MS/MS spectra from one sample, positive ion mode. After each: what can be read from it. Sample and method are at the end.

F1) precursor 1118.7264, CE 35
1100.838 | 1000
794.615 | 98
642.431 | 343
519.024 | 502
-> Best ion formula, uncertain: C60H96N9O11+. Another ion of the same compound would help confirm this. Much of the strong signal is not assigned to this ion. RT = 38.0 min

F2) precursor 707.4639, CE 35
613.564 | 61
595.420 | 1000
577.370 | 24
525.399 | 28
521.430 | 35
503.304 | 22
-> Best ion formula, uncertain: C40H68O8P+. This scan alone may not settle the call. RT = 38.0 min

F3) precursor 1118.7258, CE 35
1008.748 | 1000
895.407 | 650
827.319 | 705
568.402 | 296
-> Best ion formula, uncertain: C60H96N9O11+. Another ion of the same compound would help confirm this. Much of the strong signal is not assigned to this ion. RT = 38.1 min

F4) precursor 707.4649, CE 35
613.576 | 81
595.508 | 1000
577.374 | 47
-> Best ion formula, uncertain: C40H68O8P+. This scan alone may not settle the call. Much of the strong signal is not assigned to this ion. RT = 38.1 min

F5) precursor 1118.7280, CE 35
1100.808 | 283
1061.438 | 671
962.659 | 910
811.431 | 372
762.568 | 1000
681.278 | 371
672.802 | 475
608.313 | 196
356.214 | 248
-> Best ion formula, uncertain: C60H96N9O11+. Another ion of the same compound would help confirm this. RT = 38.1 min

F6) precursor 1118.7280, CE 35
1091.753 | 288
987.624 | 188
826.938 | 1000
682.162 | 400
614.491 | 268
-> Best ion formula, uncertain: C60H96N9O11+. Another ion of the same compound would help confirm this. Much of the strong signal is not assigned to this ion. RT = 38.1 min

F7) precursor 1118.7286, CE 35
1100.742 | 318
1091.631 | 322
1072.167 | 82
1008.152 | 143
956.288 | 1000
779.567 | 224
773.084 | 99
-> Best ion formula, uncertain: C60H96N9O11+. Another ion of the same compound would help confirm this. Much of the strong signal is not assigned to this ion. RT = 38.2 min

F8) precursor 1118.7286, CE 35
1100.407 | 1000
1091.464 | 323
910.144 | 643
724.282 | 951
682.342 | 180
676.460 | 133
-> Best ion formula, uncertain: C60H96N9O11+. Another ion of the same compound would help confirm this. Much of the strong signal is not assigned to this ion. RT = 38.2 min

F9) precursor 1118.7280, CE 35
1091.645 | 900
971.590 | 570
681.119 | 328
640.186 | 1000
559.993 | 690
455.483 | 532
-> Best ion formula, uncertain: C60H96N9O11+. Another ion of the same compound would help confirm this. RT = 38.2 min

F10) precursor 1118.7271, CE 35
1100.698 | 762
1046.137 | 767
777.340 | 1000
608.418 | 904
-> Best ion formula, uncertain: C60H96N9O11+. Another ion of the same compound would help confirm this. RT = 38.2 min

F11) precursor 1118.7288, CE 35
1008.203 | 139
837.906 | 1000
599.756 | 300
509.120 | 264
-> Best ion formula, uncertain: C60H96N9O11+. Another ion of the same compound would help confirm this. Much of the strong signal is not assigned to this ion. RT = 38.3 min

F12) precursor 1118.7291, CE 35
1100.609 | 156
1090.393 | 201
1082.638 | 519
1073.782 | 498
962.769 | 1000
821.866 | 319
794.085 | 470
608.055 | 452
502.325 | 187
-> Best ion formula, uncertain: C60H96N9O11+. Another ion of the same compound would help confirm this. Much of the strong signal is not assigned to this ion. RT = 38.4 min

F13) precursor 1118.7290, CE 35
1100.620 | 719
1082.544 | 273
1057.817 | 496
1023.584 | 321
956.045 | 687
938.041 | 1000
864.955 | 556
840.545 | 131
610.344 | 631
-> Best ion formula, uncertain: C60H96N9O11+. Another ion of the same compound would help confirm this. Much of the strong signal is not assigned to this ion. RT = 38.4 min

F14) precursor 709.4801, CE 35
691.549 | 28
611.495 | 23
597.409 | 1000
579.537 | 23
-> Tentatively CCC=CCC=CCC=CCCCCCCCC(=O)OC(COC(=O)CCCCCCCC=CCC=CCCCCC)COP(=O)(O)OC or a related isomer (C40H69O8P, [M+H]+). This scan alone may not settle the call. RT = 38.4 min.
Chance of each structure for C40H69O8P [M+H]+: CCC=CCC=CCC=CCCCCCCCCCC(=O)OC(COC(=O)CCCCCCCC=CCC=CCCC)COP(=O)(O)OC (11%); CCC=CCC=CCC=CCC=CCCCCCCCCC(=O)OC(COC(=O)CCCCCCCC=CCCCC)COP(=O)(O)OC (7%); CCC=CCC=CCC=CCCCCCCCC(=O)OC(COC(=O)CCCCCCCC=CCC=CCCCCC)COP(=O)(O)OC (7%); CCC=CCC=CCC=CCC=CCCCCCCC(=O)OC(COC(=O)CCCCCCCC=CCCCCCC)COP(=O)(O)OC (6%); CCC=CCC=CCC=CCCCCCC(=O)OC(COC(=O)CCCCCCCCCC=CCC=CCCCCC)COP(=O)(O)OC (5%); other (64%)

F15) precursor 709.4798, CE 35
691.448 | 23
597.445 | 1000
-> Tentatively CCC=CCC=CCC=CCCCCCCCC(=O)OC(COC(=O)CCCCCCCC=CCC=CCCCCC)COP(=O)(O)OC or a related isomer (C40H69O8P, [M+H]+). This scan alone may not settle the call. RT = 38.4 min.
Chance of each structure for C40H69O8P [M+H]+: CCC=CCC=CCC=CCCCCCCCCCC(=O)OC(COC(=O)CCCCCCCC=CCC=CCCC)COP(=O)(O)OC (11%); CCC=CCC=CCC=CCC=CCCCCCCCCC(=O)OC(COC(=O)CCCCCCCC=CCCCC)COP(=O)(O)OC (7%); CCC=CCC=CCC=CCCCCCCCC(=O)OC(COC(=O)CCCCCCCC=CCC=CCCCCC)COP(=O)(O)OC (7%); CCC=CCC=CCC=CCC=CCCCCCCC(=O)OC(COC(=O)CCCCCCCC=CCCCCCC)COP(=O)(O)OC (6%); CCC=CCC=CCC=CCCCCCC(=O)OC(COC(=O)CCCCCCCCCC=CCC=CCCCCC)COP(=O)(O)OC (5%); other (64%)

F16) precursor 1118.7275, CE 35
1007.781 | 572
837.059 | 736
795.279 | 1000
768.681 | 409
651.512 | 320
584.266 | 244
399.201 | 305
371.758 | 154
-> Best ion formula, uncertain: C60H96N9O11+. Another ion of the same compound would help confirm this. Much of the strong signal is not assigned to this ion. RT = 38.4 min

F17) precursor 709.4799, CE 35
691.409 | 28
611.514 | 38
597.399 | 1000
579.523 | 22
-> Best ion formula, uncertain: C40H70O8P+. This scan alone may not settle the call. Much of the strong signal is not assigned to this ion. RT = 38.5 min

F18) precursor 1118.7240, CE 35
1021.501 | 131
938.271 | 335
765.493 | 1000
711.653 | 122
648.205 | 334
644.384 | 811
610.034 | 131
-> Best ion formula, uncertain: C60H96N9O11+. Another ion of the same compound would help confirm this. RT = 38.5 min

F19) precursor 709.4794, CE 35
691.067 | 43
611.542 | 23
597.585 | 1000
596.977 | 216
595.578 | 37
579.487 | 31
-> Best ion formula, uncertain: C40H70O8P+. This scan alone may not settle the call. Much of the strong signal is not assigned to this ion. RT = 38.5 min

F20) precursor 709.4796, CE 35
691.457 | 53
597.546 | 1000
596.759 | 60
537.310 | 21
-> Best ion formula, uncertain: C40H70O8P+. This scan alone may not settle the call. Much of the strong signal is not assigned to this ion. RT = 38.5 min

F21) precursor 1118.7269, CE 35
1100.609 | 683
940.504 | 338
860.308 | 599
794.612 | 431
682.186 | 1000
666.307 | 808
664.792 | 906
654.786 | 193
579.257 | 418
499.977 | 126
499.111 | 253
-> Best ion formula, uncertain: C60H96N9O11+. Another ion of the same compound would help confirm this. Much of the strong signal is not assigned to this ion. RT = 38.6 min

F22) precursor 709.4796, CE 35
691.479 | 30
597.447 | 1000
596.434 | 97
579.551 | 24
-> Best ion formula, uncertain: C40H70O8P+. This scan alone may not settle the call. RT = 38.6 min

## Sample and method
Organism listed for the study: Brassica oleracea var. capitata
Instrument: LTQ-FT (Thermo Fisher Scientific)
This injection: organism: Brassica oleracea var. capitata; tissue: leaf; cultivar: Hatukoi
Dataset: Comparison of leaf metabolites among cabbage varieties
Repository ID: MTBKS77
